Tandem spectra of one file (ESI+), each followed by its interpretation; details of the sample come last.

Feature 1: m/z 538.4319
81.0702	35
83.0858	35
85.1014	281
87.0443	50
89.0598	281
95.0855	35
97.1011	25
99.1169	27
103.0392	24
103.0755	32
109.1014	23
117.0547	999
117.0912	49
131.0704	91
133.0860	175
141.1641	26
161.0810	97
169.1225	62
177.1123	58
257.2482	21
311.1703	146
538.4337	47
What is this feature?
[M+NH4]+ of C28H56O8; a weak lead is CCCCCCCCCCCCCCCOCCOCCOCCOCCOCCOCC(=O)OC or something close to it. Observed at 702 s.
Assigned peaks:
- 538.4337 precursor
- 311.1703 C13H27O8+
- 169.1225 C10H17O2+
- 161.0810 C7H13O4+
- 131.0704 C6H11O3+
- 117.0912 C6H13O2+
- 117.0547 C5H9O3+
- 87.0443 C4H7O2+
- 85.1014 C6H13+
Possible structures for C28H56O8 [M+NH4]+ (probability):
- CCCCCCCCCCCCCCCOCCOCCOCCOCCOCCOCC(=O)OC 0.39
- not listed 0.61

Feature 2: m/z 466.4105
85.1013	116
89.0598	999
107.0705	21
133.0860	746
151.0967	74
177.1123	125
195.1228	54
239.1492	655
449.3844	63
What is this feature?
[M+NH4]+ of C25H52O6; a weak lead is CCCCCCCCCCCCCCCOCCOCCOCCOCCOCCO or something close to it. Observed at 694 s.
Assigned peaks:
- 449.3844 C25H53O6+
- 239.1492 C10H23O6+
- 195.1228 C8H19O5+
- 151.0967 C6H15O4+
- 85.1013 C6H13+
Possible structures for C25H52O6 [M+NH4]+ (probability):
- CCCCCCCCCCCCCCCOCCOCCOCCOCCOCCO 0.53
- not listed 0.47

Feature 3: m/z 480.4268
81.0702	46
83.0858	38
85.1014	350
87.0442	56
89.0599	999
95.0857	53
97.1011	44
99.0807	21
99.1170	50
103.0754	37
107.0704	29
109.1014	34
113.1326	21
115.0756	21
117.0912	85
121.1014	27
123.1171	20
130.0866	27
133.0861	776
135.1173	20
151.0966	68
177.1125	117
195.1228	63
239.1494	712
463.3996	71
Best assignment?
[M+NH4]+ of C26H54O6; a weak lead is 2-[2-[2-[2-(2-hexadecoxyethoxy)ethoxy]ethoxy]ethoxy]ethanol, CCCCCCCCCCCCCCCCOCCOCCOCCOCCOCCO or something close to it. Observed at 709 s.
Assigned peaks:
- 463.3996 C26H55O6+
- 239.1494 C10H23O6+
- 195.1228 C8H19O5+
- 151.0966 C6H15O4+
- 117.0912 C6H13O2+
- 99.1170 C7H15+
- 97.1011 C7H13+
- 95.0857 C7H11+
- 87.0442 C4H7O2+
- 85.1014 C6H13+
- 81.0702 C6H9+
Possible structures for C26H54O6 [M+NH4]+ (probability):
- 2-[2-[2-[2-(2-hexadecoxyethoxy)ethoxy]ethoxy]ethoxy]ethanol, CCCCCCCCCCCCCCCCOCCOCCOCCOCCOCCO 0.34
- not listed 0.66

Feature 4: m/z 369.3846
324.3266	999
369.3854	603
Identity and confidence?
[M+H]+ of C23H48N2O; probably Stearamidopropyl dimethylamine, CCCCCCCCCCCCCCCCCC(=O)NCCCN(C)C or a near isomer. Observed at 710 s.
Assigned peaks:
- 369.3854 precursor
- 324.3266 C21H42NO+
Possible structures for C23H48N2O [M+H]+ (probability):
- Stearamidopropyl dimethylamine, CCCCCCCCCCCCCCCCCC(=O)NCCCN(C)C 0.81
- not listed 0.19

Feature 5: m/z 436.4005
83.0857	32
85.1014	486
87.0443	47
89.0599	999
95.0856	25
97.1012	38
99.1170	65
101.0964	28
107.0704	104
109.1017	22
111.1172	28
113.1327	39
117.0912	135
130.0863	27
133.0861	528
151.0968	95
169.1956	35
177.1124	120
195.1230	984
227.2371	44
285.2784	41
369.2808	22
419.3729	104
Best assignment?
[M+NH4]+ of C24H50O5; probably 2-[2-[2-(2-hexadecoxyethoxy)ethoxy]ethoxy]ethanol, CCCCCCCCCCCCCCCCOCCOCCOCCOCCO or a near isomer. Likely class: Organooxygen compounds. Observed at 710 s.
Assigned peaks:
- 419.3729 C24H51O5+
- 227.2371 C15H31O+
- 195.1230 C8H19O5+
- 151.0968 C6H15O4+
- 117.0912 C6H13O2+
- 107.0704 C4H11O3+
- 99.1170 C7H15+
- 87.0443 C4H7O2+
- 85.1014 C6H13+
Possible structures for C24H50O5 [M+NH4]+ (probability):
- 2-[2-[2-(2-hexadecoxyethoxy)ethoxy]ethoxy]ethanol, CCCCCCCCCCCCCCCCOCCOCCOCCOCCO 0.71
- not listed 0.29

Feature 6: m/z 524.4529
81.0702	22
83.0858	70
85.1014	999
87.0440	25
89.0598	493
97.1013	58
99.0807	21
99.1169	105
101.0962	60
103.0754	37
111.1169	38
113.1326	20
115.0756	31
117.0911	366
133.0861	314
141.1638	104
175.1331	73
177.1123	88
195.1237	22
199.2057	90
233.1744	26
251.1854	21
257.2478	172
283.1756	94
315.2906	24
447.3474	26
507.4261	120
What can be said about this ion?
[M+NH4]+ of C28H58O7; a weak lead is CCCCCCCCCCCCCCCCOCCOCCOCCOCCOCCOCCO or something close to it. Observed at 701 s.
Assigned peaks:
- 507.4261 C28H59O7+
- 283.1756 C12H27O7+
- 257.2478 C16H33O2+
- 199.2057 C13H27O+
- 175.1331 C9H19O3+
- 141.1638 C10H21+
- 117.0911 C6H13O2+
- 101.0962 C6H13O+
- 99.1169 C7H15+
- 97.1013 C7H13+
- 85.1014 C6H13+
- 83.0858 C6H11+
Possible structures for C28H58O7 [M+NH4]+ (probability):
- CCCCCCCCCCOCC(C)OCC(C)OCC(C)OCC(C)OCC(C)OCC(C)O (in silico) 0.11
- CCCCCCCCCCCCCCCCOCCOCCOCCOCCOCCOCCO 0.05
- CCCCCCCCCCCCCOCC(C)OCC(C)OCC(C)OCCOCCOCCO 0.04
- not listed 0.80

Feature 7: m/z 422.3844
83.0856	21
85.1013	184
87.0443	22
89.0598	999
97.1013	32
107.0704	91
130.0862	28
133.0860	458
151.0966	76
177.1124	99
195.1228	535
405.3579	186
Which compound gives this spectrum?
[M+NH4]+ of C23H48O5; a weak lead is 2-[2-[2-(2-pentadecoxyethoxy)ethoxy]ethoxy]ethanol, CCCCCCCCCCCCCCCOCCOCCOCCOCCO or something close to it. Observed at 698 s.
Assigned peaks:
- 405.3579 C23H49O5+
- 195.1228 C8H19O5+
- 151.0966 C6H15O4+
- 107.0704 C4H11O3+
- 85.1013 C6H13+
Possible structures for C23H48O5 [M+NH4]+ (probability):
- 2-[2-[2-(2-pentadecoxyethoxy)ethoxy]ethoxy]ethanol, CCCCCCCCCCCCCCCOCCOCCOCCOCCO 0.52
- not listed 0.48

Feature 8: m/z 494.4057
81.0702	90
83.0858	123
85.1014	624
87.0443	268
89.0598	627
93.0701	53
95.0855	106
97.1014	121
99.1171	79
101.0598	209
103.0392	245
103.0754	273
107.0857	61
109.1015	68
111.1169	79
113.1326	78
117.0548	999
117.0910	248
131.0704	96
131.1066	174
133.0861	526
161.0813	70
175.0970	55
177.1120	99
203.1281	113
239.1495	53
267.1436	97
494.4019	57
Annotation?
C26H56NO7+; most likely C26H52O7 as [M+NH4]+. No structure assigned. This scan alone may not settle the call. Observed at 699 s.
Assigned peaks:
- 494.4019 precursor
- 267.1436 C11H23O7+
- 239.1495 C10H23O6+
- 203.1281 C10H19O4+
- 175.0970 C8H15O4+
- 161.0813 C7H13O4+
- 131.1066 C7H15O2+
- 131.0704 C6H11O3+
- 117.0910 C6H13O2+
- 117.0548 C5H9O3+
- 113.1326 C8H17+
- 111.1169 C8H15+
- 109.1015 C8H13+
- 107.0857 C8H11+
- 103.0754 C5H11O2+
- 103.0392 C4H7O3+
- 101.0598 C5H9O2+
- 99.1171 C7H15+
- 97.1014 C7H13+
- 95.0855 C7H11+
- 93.0701 C7H9+
- 87.0443 C4H7O2+
- 85.1014 C6H13+
- 83.0858 C6H11+
- 81.0702 C6H9+

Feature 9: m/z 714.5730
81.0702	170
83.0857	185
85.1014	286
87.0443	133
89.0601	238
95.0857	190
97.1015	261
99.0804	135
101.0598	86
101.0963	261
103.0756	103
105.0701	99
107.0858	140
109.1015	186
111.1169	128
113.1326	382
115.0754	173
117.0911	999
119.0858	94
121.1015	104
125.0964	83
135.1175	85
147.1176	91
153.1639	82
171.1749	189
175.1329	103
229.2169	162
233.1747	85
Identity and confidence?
C37H80NO11+; most likely C37H76O11 as [M+NH4]+. No structure assigned. Likely class: Organooxygen compounds. Observed at 709 s.
Assigned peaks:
- 233.1747 C12H25O4+
- 229.2169 C14H29O2+
- 175.1329 C9H19O3+
- 171.1749 C11H23O+
- 153.1639 C11H21+
- 147.1176 C11H15+
- 135.1175 C10H15+
- 125.0964 C8H13O+
- 121.1015 C9H13+
- 119.0858 C9H11+
- 117.0911 C6H13O2+
- 115.0754 C6H11O2+
- 113.1326 C8H17+
- 111.1169 C8H15+
- 109.1015 C8H13+
- 107.0858 C8H11+
- 105.0701 C8H9+
- 103.0756 C5H11O2+
- 101.0963 C6H13O+
- 101.0598 C5H9O2+
- 99.0804 C6H11O+
- 97.1015 C7H13+
- 95.0857 C7H11+
- 87.0443 C4H7O2+
- 85.1014 C6H13+
- 83.0857 C6H11+
- 81.0702 C6H9+

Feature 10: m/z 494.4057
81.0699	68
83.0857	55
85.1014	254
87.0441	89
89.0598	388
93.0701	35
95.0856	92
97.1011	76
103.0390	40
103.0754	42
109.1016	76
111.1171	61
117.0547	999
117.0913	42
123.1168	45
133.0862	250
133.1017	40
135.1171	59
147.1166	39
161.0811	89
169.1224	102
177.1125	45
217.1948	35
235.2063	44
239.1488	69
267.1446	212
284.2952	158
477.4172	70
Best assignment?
[M+NH4]+ of C26H52O7; a weak lead is CCCCCCCCCCCCCCCOCCOCCOCCOCCOCC(=O)OC or something close to it. This scan alone may not settle the call. Observed at 707 s.
Assigned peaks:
- 284.2952 C18H38NO+
- 267.1446 C11H23O7+
- 239.1488 C10H23O6+
- 235.2063 C16H27O+
- 169.1224 C10H17O2+
- 161.0811 C7H13O4+
- 135.1171 C10H15+
- 123.1168 C9H15+
- 117.0913 C6H13O2+
- 117.0547 C5H9O3+
- 111.1171 C8H15+
- 109.1016 C8H13+
- 103.0754 C5H11O2+
- 97.1011 C7H13+
- 95.0856 C7H11+
- 87.0441 C4H7O2+
- 85.1014 C6H13+
- 83.0857 C6H11+
- 81.0699 C6H9+
Possible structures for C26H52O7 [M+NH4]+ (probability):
- CCCCCCCCCCCCCCCOCCOCCOCCOCCOCC(=O)OC 0.57
- not listed 0.43

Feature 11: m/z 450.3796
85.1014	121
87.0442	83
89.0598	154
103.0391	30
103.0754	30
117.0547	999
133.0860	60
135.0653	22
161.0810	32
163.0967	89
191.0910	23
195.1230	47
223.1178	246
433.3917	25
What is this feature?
[M+NH4]+ of C24H48O6; probably methyl 2-[2-[2-(2-pentadecoxyethoxy)ethoxy]ethoxy]acetate, CCCCCCCCCCCCCCCOCCOCCOCCOCC(=O)OC or a near isomer. Observed at 707 s.
Assigned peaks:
- 223.1178 C9H19O6+
- 195.1230 C8H19O5+
- 163.0967 C7H15O4+
- 117.0547 C5H9O3+
- 87.0442 C4H7O2+
- 85.1014 C6H13+
Possible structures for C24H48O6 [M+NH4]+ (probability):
- methyl 2-[2-[2-(2-pentadecoxyethoxy)ethoxy]ethoxy]acetate, CCCCCCCCCCCCCCCOCCOCCOCCOCC(=O)OC 0.72
- not listed 0.28

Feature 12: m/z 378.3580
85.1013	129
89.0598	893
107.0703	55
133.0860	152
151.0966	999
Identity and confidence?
[M+NH4]+ of C21H44O4; a weak lead is 2-[2-(2-pentadecoxyethoxy)ethoxy]ethanol, CCCCCCCCCCCCCCCOCCOCCOCCO or something close to it. Likely class: Organooxygen compounds. Observed at 694 s.
Assigned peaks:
- 151.0966 C6H15O4+
- 107.0703 C4H11O3+
- 85.1013 C6H13+
Possible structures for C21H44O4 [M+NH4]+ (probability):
- 2-[2-(2-pentadecoxyethoxy)ethoxy]ethanol, CCCCCCCCCCCCCCCOCCOCCOCCO 0.66
- not listed 0.34

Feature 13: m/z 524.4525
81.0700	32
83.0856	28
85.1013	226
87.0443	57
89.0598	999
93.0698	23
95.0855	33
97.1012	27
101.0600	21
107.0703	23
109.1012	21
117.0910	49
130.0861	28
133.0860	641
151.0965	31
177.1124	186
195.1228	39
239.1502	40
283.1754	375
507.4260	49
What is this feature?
[M+NH4]+ of C28H58O7; a weak lead is CCCCCCCCCCCCCCCCOCCOCCOCCOCCOCCOCCO or something close to it. Likely class: Organooxygen compounds. Observed at 707 s.
Assigned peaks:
- 507.4260 C28H59O7+
- 283.1754 C12H27O7+
- 117.0910 C6H13O2+
- 87.0443 C4H7O2+
- 85.1013 C6H13+
Possible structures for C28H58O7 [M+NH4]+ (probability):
- CCCCCCCCCCCCCCCCOCCOCCOCCOCCOCCOCCO 0.55
- not listed 0.45

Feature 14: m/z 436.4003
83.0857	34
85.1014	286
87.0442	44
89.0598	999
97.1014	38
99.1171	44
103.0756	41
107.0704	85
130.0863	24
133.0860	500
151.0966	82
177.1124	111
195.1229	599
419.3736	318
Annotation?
[M+NH4]+ of C24H50O5; probably 2-[2-[2-(2-hexadecoxyethoxy)ethoxy]ethoxy]ethanol, CCCCCCCCCCCCCCCCOCCOCCOCCOCCO or a near isomer. Likely class: Organooxygen compounds. Observed at 704 s.
Assigned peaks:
- 419.3736 C24H51O5+
- 195.1229 C8H19O5+
- 151.0966 C6H15O4+
- 107.0704 C4H11O3+
- 103.0756 C5H11O2+
- 99.1171 C7H15+
- 87.0442 C4H7O2+
- 85.1014 C6H13+
Possible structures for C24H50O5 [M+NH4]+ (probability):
- 2-[2-[2-(2-hexadecoxyethoxy)ethoxy]ethoxy]ethanol, CCCCCCCCCCCCCCCCOCCOCCOCCOCCO 0.72
- not listed 0.28

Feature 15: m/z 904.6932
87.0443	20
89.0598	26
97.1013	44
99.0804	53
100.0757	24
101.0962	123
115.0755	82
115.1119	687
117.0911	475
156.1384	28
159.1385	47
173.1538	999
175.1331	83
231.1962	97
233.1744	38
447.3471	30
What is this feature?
Tentative composition C46H98NO15+. Observed at 696 s.
Assigned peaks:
- 231.1962 C13H27O3+
- 175.1331 C9H19O3+
- 173.1538 C10H21O2+
- 159.1385 C9H19O2+
- 117.0911 C6H13O2+
- 115.1119 C7H15O+
- 115.0755 C6H11O2+
- 101.0962 C6H13O+
- 99.0804 C6H11O+
- 97.1013 C7H13+
Possible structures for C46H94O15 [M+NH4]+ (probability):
- CCCCOCC(C)OCC(C)OCC(C)OCC(C)OCC(C)OCC(C)OCC(C)OCC(C)OCC(C)OCC(C)OCC(C)OCC(C)OCC(C)OCC(C)O 0.43
- CCCCOC(C)COC(C)COC(C)COC(C)COC(C)COC(C)COC(C)COC(C)COC(C)COC(C)COC(C)COC(C)COC(C)COC(C)CO 0.09
- not listed 0.48

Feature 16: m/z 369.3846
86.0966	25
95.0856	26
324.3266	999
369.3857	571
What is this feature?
[M+H]+ of C23H48N2O; probably Stearamidopropyl dimethylamine, CCCCCCCCCCCCCCCCCC(=O)NCCCN(C)C or a near isomer. Likely class: Fatty Acyls. Observed at 702 s.
Assigned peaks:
- 369.3857 precursor
- 324.3266 C21H42NO+
Possible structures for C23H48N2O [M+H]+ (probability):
- Stearamidopropyl dimethylamine, CCCCCCCCCCCCCCCCCC(=O)NCCCN(C)C 0.81
- not listed 0.19

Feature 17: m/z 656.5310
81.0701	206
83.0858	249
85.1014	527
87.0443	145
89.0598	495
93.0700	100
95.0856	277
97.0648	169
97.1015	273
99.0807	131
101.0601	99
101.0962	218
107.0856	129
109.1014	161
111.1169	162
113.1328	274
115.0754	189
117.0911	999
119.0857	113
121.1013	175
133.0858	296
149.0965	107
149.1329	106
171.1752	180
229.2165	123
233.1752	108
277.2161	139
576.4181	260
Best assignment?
[M+NH4]+ of C34H70O10; a weak lead is CCCCCCCCCCCCCOCC(C)OCC(C)OCC(C)OCCOCCOCCOCCOCCOCCO or something close to it. Observed at 697 s.
Assigned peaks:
- 277.2161 C18H29O2+
- 233.1752 C12H25O4+
- 229.2165 C14H29O2+
- 171.1752 C11H23O+
- 149.1329 C11H17+
- 149.0965 C10H13O+
- 121.1013 C9H13+
- 119.0857 C9H11+
- 117.0911 C6H13O2+
- 115.0754 C6H11O2+
- 113.1328 C8H17+
- 111.1169 C8H15+
- 109.1014 C8H13+
- 107.0856 C8H11+
- 101.0962 C6H13O+
- 101.0601 C5H9O2+
- 99.0807 C6H11O+
- 97.1015 C7H13+
- 97.0648 C6H9O+
- 95.0856 C7H11+
- 93.0700 C7H9+
- 87.0443 C4H7O2+
- 85.1014 C6H13+
- 83.0858 C6H11+
- 81.0701 C6H9+

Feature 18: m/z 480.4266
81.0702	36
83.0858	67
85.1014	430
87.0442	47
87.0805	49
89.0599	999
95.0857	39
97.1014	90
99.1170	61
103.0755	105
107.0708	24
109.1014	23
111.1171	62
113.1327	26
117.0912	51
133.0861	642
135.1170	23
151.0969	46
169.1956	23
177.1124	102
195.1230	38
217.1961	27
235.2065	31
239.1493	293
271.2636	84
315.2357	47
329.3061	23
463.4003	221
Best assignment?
[M+NH4]+ of C26H54O6; a weak lead is 2-[2-[2-[2-(2-hexadecoxyethoxy)ethoxy]ethoxy]ethoxy]ethanol, CCCCCCCCCCCCCCCCOCCOCCOCCOCCOCCO or something close to it. Observed at 703 s.
Assigned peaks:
- 463.4003 C26H55O6+
- 239.1493 C10H23O6+
- 151.0969 C6H15O4+
- 117.0912 C6H13O2+
- 111.1171 C8H15+
- 103.0755 C5H11O2+
- 99.1170 C7H15+
- 97.1014 C7H13+
- 87.0805 C5H11O+
- 87.0442 C4H7O2+
- 85.1014 C6H13+
- 83.0858 C6H11+
Possible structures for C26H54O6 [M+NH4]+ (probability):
- 2-[2-[2-[2-(2-hexadecoxyethoxy)ethoxy]ethoxy]ethoxy]ethanol, CCCCCCCCCCCCCCCCOCCOCCOCCOCCOCCO 0.34
- not listed 0.66

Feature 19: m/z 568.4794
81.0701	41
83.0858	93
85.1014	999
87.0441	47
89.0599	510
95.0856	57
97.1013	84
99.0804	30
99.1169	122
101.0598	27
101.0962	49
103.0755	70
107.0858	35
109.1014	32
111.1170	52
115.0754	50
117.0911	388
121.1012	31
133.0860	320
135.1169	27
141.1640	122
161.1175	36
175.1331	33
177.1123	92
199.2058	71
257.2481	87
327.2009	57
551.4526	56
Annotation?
[M+NH4]+ of C30H62O8; a weak lead is CCCCCCCCCCCCOCC(C)OCC(C)OCC(C)OCC(C)OCCOCCOCCO or something close to it. Likely class: Organooxygen compounds. Observed at 701 s.
Assigned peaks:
- 551.4526 C30H63O8+
- 327.2009 C14H31O8+
- 257.2481 C16H33O2+
- 199.2058 C13H27O+
- 141.1640 C10H21+
- 117.0911 C6H13O2+
- 115.0754 C6H11O2+
- 111.1170 C8H15+
- 103.0755 C5H11O2+
- 101.0962 C6H13O+
- 99.1169 C7H15+
- 97.1013 C7H13+
- 95.0856 C7H11+
- 87.0441 C4H7O2+
- 85.1014 C6H13+
- 83.0858 C6H11+
- 81.0701 C6H9+

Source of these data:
Source given for the study: environmental samples
Instrument: Q Exactive
Study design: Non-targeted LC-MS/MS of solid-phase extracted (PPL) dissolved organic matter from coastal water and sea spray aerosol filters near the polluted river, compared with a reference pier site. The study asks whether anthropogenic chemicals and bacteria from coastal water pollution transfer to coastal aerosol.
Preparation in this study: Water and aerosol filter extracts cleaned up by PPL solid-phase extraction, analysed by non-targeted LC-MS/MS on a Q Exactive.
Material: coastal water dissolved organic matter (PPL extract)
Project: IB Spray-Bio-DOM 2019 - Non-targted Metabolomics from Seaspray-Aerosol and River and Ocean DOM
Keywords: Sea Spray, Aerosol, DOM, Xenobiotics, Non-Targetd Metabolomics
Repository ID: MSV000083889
